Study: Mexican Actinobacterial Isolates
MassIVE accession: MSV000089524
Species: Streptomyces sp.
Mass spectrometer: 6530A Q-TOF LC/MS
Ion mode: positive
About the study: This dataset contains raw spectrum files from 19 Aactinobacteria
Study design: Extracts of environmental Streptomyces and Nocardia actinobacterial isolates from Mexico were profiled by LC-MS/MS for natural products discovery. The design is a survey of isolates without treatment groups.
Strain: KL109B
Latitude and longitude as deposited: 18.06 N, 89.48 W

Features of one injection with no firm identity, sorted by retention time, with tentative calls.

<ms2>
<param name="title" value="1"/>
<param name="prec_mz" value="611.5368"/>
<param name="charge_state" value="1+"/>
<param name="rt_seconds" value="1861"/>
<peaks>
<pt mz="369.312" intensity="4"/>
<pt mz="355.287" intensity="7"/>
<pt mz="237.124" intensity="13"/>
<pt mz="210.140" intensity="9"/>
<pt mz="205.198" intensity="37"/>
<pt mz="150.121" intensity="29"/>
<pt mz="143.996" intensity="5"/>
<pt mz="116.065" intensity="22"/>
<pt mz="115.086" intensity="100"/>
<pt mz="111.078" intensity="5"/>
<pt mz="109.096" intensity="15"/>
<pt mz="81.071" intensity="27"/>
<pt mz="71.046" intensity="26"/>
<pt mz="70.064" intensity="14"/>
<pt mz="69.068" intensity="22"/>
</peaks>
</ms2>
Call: Likely formula C36H70N2O5 ([M+H]+, ion C36H71N2O5+).
Fragment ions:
  70.064 C4H8N+
  81.071 C6H9+
  115.086 C5H11N2O+
  237.124 C12H17N2O3+
  355.287 C21H39O4+
  369.312 C21H41N2O3+
Candidates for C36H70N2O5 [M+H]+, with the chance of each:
  5-amino-2-(9-decanoyloxyhenicosanoylamino)pentanoic acid, CCCCCCCCCCCCC(CCCCCCCC(=O)NC(CCCN)C(=O)O)OC(=O)CCCCCCCCC (12%)
  5-amino-2-(9-undecanoyloxyicosanoylamino)pentanoic acid, CCCCCCCCCCCC(CCCCCCCC(=O)NC(CCCN)C(=O)O)OC(=O)CCCCCCCCCC (9%)
  CCCCCCCCCCCCCCCC(=O)OC(CCCCCCC)CCCCCCC(=O)NC(CCCN)C(=O)O (8%)
  5-amino-2-(7-henicosanoyloxydecanoylamino)pentanoic acid, CCCCCCCCCCCCCCCCCCCCC(=O)OC(CCC)CCCCCC(=O)NC(CCCN)C(=O)O (6%)
  5-amino-2-(9-dodecanoyloxynonadecanoylamino)pentanoic acid, CCCCCCCCCCCC(=O)OC(CCCCCCCCCC)CCCCCCCC(=O)NC(CCCN)C(=O)O (5%)
  not listed (60%)

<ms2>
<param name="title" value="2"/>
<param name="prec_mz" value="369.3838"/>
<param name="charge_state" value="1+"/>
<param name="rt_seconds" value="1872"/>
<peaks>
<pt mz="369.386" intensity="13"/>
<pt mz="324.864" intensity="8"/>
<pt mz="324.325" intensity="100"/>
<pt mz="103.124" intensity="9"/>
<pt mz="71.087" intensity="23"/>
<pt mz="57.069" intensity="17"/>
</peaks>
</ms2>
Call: [M+H]+ of C23H48N2O; a weak lead is Stearamidopropyl dimethylamine, CCCCCCCCCCCCCCCCCC(=O)NCCCN(C)C or something close to it. Likely class: Fatty Acyls.
Fragment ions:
  57.069 C4H9+
  71.087 C5H11+
  103.124 C5H15N2+
  324.325 C21H42NO+ loss of C2H7N
  369.386 C23H49N2O+ (precursor)
Candidates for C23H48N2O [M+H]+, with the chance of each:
  Stearamidopropyl dimethylamine, CCCCCCCCCCCCCCCCCC(=O)NCCCN(C)C (46%)
  not listed (54%)

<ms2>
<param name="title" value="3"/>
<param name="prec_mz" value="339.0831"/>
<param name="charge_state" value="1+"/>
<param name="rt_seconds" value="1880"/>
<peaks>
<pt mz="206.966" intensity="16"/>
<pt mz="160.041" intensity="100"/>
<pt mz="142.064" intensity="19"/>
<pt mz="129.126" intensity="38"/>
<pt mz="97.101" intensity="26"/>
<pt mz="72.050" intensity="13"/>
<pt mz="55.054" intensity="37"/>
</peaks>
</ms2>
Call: Tentatively Thiazostatin B, CN1C(C2CSC(c3ccccc3O)=N2)SCC1(C)C(=O)O (C15H18N2O3S2, [M+H]+).
Fragment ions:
  55.054 C4H7+
  97.101 C7H13+
  142.064 C10H8N+
  160.041 C6H10NO2S+
Candidates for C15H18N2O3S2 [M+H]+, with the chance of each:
  Thiazostatin B, CN1C(C2CSC(c3ccccc3O)=N2)SCC1(C)C(=O)O (58%)
  not listed (42%)

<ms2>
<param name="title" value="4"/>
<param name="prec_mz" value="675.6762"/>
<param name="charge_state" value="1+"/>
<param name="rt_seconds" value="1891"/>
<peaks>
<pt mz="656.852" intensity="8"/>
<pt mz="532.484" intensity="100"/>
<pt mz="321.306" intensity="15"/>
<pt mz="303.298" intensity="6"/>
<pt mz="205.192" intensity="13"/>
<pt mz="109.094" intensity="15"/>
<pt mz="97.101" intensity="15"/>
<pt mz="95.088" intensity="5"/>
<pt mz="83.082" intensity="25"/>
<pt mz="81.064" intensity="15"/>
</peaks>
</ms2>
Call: Ion formula C44H87N2O2+; adduct and structure open. This scan alone may not settle the call. Some main peaks are unassigned, so the spectrum may be mixed.

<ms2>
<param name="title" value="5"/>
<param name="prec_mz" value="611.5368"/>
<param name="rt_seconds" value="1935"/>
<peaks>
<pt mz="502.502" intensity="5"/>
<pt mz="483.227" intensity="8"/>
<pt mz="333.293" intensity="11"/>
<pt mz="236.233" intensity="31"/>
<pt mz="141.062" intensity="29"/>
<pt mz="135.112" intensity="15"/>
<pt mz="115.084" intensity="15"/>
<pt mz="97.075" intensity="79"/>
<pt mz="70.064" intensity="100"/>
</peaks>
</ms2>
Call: Likely formula C36H70N2O5 ([M+H]+, ion C36H71N2O5+). This scan alone may not settle the call.
Fragment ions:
  70.064 C4H8N+
  97.075 C5H9N2+
  135.112 C5H15N2O2+
  333.293 C21H37N2O+
  502.502 C34H64NO+
Candidates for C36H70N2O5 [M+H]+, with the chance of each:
  CCCCCCCCCCCCCCCC(=O)OC(CCCCCCC)CCCCCCC(=O)NC(CCCN)C(=O)O (8%)
  CCCCCCCCCCCCCCCC(=O)OC(CCCCCCCCCCCC)CC(=O)NC(CCCN)C(=O)O (in silico) (6%)
  not listed (86%)

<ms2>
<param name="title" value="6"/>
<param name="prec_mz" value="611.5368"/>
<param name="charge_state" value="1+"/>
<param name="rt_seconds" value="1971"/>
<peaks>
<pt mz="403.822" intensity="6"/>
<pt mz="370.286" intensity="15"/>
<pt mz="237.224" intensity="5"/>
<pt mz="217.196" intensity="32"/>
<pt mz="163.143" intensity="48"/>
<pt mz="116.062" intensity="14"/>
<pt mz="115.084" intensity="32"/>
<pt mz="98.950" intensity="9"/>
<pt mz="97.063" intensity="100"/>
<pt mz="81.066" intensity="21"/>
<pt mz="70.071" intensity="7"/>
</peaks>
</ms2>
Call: Likely formula C36H70N2O5 ([M+H]+, ion C36H71N2O5+). This scan alone may not settle the call.
Fragment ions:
  97.063 C6H9O+
  163.143 C7H19N2O2+
  217.196 C16H25+
Candidates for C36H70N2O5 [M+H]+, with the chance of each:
  CCCCCCCCCCCCCCCC(=O)OC(CCCCCCC)CCCCCCC(=O)NC(CCCN)C(=O)O (8%)
  CCCCCCCCCCCCCCCC(=O)OC(CCCCCCCCCCCC)CC(=O)NC(CCCN)C(=O)O (in silico) (5%)
  not listed (87%)

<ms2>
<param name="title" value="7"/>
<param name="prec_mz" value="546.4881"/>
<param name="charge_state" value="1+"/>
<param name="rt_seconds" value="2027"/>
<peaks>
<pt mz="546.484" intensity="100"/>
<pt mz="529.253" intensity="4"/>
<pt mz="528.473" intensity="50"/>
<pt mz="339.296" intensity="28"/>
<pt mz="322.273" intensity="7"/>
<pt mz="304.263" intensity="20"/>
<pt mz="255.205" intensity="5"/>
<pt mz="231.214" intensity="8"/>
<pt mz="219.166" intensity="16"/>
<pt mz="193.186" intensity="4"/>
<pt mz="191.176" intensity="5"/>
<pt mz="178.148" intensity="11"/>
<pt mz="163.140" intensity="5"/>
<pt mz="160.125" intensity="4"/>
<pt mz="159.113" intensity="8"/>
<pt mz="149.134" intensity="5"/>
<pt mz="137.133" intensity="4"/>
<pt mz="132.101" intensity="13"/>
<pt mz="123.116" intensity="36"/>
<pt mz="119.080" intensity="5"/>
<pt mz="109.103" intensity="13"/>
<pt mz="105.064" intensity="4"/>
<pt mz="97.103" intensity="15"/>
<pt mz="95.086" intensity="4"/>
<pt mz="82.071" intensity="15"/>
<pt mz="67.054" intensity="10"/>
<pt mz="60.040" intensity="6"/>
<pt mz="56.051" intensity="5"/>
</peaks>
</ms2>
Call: Ion formula probably C35H64NO3+.
Fragment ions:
  56.051 C3H6N+
  67.054 C5H7+
  95.086 C7H11+
  97.103 C7H13+
  123.116 C9H15+
  132.101 C6H14NO2+
  137.133 C10H17+
  304.263 C20H34NO+
  322.273 C20H36NO2+
  528.473 C35H62NO2+ loss of H2O
  546.484 C35H64NO3+ (precursor)

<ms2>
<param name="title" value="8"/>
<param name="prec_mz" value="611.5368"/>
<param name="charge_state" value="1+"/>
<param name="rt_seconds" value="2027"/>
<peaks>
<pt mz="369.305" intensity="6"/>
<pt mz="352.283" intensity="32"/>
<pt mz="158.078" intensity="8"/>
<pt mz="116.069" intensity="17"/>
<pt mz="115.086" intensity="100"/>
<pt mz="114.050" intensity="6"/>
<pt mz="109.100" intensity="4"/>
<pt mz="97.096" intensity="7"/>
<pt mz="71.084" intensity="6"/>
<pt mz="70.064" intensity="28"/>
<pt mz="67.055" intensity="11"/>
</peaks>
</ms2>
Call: Likely NAOrn 15:0/16:0, CCCCCCCCCCCCCCC(=O)OC(CCCCCCCC)CCCCCCC(=O)NC(CCCN)C(=O)O or a close isomer (C36H70N2O5, [M+H]+).
Fragment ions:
  67.055 C5H7+
  70.064 C4H8N+
  71.084 C5H11+
  109.100 C8H13+
  115.086 C5H11N2O+
  116.069 C5H10NO2+
  352.283 C21H38NO3+

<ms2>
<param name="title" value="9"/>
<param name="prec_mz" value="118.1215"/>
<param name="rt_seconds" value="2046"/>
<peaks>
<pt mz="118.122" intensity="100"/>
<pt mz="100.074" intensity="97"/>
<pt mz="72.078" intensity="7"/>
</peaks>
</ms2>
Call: Ion formula C6H16NO+; adduct and structure open. This scan alone may not settle the call.

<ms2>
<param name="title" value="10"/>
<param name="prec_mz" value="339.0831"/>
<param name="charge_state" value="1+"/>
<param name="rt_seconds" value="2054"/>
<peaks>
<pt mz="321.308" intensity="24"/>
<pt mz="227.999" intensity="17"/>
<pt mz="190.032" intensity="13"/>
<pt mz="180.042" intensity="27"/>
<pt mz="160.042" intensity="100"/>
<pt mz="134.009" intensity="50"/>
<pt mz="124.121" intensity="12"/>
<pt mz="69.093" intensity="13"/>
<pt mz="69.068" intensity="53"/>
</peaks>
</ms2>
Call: Ion formula probably C15H19N2O3S2+.
Fragment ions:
  69.068 C5H9+
  134.009 C4H8NS2+
  160.042 C6H10NO2S+
  190.032 C10H8NOS+
Candidates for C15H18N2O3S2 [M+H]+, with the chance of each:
  Thiazostatin B, CN1C(C2CSC(c3ccccc3O)=N2)SCC1(C)C(=O)O (43%)
  not listed (57%)

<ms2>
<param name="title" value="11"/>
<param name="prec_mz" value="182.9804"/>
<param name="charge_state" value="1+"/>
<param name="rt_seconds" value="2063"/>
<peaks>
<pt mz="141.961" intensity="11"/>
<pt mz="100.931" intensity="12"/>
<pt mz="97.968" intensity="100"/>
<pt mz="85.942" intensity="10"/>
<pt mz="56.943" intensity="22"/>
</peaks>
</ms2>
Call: Likely inorganic or metal-containing ion.

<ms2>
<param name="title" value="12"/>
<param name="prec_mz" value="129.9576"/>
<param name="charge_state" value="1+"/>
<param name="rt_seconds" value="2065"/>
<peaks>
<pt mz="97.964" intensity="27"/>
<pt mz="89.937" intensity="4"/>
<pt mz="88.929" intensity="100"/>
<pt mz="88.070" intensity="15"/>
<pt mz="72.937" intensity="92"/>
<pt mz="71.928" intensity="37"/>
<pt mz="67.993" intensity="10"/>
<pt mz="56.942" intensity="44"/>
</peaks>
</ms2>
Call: Likely inorganic or metal-containing ion.

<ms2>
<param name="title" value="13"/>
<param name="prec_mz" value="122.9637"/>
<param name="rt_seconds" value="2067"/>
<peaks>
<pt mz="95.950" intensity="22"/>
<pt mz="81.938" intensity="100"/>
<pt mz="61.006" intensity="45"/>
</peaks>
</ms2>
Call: Likely inorganic or metal-containing ion.

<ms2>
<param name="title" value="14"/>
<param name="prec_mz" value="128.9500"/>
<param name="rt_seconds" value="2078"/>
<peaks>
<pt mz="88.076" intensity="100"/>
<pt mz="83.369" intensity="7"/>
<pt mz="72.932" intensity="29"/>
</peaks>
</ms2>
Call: Ion formula probably C2H3Cl2O2+. This scan alone may not settle the call. Some main peaks are unassigned, so the spectrum may be mixed.

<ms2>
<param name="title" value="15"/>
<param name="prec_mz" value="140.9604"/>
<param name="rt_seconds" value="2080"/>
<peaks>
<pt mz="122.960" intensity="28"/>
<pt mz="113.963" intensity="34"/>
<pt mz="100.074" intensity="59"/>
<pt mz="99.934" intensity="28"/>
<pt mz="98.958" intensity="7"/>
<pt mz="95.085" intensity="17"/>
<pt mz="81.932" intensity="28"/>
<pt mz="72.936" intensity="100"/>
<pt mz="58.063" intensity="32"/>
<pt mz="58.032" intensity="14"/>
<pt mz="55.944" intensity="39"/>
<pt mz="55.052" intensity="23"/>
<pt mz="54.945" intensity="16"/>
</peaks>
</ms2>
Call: Likely inorganic or metal-containing ion.
